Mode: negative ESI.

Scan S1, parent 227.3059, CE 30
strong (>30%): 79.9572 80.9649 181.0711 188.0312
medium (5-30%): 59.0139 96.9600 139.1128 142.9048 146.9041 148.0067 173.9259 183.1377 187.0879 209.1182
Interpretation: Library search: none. Formula: undetermined. tR 4.1 min.

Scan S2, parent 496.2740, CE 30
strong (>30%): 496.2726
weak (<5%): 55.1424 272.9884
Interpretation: Tentative composition C26H42NO6S-. Another ion of the same compound would help confirm this. tR 4.0 min.

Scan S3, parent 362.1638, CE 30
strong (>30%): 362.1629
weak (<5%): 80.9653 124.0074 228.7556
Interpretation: Likely formula C16H29NO6S ([M-H]-, ion C16H28NO6S-). A better scan would help confirm this. (p = 0.81). tR 4.1 min.
Fragment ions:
m/z 362.1629 C16H28NO6S- (precursor)
m/z 124.0074 C2H6NO3S-
m/z 80.9653 HO3S-

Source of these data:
Sample origin: Mus musculus
MS platform: Thermo Orbitrap Exploris 120
Strain: C57BL/6J
Extract: 80% methanol-water
Dose: 0 mg/kg
Treatment: saline control (gavage)
Material: ileal contents
Time: 8 weeks
Project: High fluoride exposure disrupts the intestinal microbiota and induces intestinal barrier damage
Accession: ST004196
